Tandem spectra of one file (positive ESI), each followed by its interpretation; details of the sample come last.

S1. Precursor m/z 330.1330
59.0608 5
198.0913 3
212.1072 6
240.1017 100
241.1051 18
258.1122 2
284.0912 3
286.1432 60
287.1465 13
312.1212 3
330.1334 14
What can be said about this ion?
Ion C18H20NO5+, likely [M+H]+ of C18H19NO5; structure open. tR 128 s.
Assigned peaks: 330.1334 precursor; 286.1432 C17H20NO3+ loss of CO2; 240.1017 C15H14NO2+ loss of C3H6O3; 212.1072 C14H14NO+ loss of C4H6O4

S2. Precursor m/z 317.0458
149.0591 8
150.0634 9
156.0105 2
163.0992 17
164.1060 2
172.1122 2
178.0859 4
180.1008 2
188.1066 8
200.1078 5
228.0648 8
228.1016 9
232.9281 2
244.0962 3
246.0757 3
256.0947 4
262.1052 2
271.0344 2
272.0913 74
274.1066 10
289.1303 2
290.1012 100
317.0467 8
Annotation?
Likely metal adduct ion. tR 124 s.

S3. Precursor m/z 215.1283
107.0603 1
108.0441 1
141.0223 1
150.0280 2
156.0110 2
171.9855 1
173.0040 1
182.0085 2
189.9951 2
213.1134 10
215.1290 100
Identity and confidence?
The ion is C12H15N4+. This scan alone may not settle the call. tR 124 s.

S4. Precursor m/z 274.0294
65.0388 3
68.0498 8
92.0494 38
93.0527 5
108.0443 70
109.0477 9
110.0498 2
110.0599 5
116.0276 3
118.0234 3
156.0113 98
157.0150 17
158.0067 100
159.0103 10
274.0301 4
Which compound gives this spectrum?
Ranked ion formulas (unconfirmed): C12H8N3O3S+ (score 0.15, explains 95%). tR 127 s.

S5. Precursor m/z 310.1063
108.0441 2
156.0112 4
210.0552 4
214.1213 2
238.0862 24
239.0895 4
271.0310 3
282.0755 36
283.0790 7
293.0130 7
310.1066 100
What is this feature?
Ion formula probably C18H16NO4+. tR 129 s.
Assigned peaks: 310.1066 precursor; 282.0755 C16H12NO4+ loss of C2H4; 238.0862 C15H12NO2+ loss of C3H4O2; 210.0552 C13H8NO2+ loss of C5H8O2; 108.0441 C6H6NO+

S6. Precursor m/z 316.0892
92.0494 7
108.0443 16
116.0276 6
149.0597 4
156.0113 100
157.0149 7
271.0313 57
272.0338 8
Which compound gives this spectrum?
Losses from the precursor: C2H7N to 271.0313. tR 128 s.

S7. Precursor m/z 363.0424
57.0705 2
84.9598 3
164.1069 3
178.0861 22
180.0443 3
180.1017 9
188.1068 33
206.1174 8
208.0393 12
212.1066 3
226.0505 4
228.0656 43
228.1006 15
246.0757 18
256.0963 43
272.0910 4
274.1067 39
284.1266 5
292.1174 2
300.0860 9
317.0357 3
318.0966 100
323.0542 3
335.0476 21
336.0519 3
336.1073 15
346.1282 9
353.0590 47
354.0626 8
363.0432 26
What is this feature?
Likely metal adduct ion. tR 123 s.

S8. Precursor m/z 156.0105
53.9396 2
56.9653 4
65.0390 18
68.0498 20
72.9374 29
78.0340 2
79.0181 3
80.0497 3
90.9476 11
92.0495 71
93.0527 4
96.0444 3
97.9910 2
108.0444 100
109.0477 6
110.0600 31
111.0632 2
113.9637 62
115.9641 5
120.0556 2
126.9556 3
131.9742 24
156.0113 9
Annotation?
Ion C6H6NO2S+, likely [M+H]+ of C6H5NO2S; structure open. tR 127 s.
Assigned peaks: 156.0113 precursor; 113.9637 C3NO2S+ loss of C3H6; 108.0444 C6H6NO+ loss of OS; 92.0495 C6H6N+ loss of O2S; 68.0498 C4H6N+ loss of C2O2S; 65.0390 C5H5+ loss of CHNO2S

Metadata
Sample origin: Mus musculus
Instrument: Q Exactive
Study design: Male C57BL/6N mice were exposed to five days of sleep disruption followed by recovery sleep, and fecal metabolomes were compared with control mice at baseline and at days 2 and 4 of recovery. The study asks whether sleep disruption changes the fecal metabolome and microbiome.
Material: feces
Method: C18 UHPLC, Q Exactive, positive mode
Strain: C57BL/6N
Run type: standard
Project: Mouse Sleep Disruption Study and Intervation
Tags: Sleep Disruption
Accession: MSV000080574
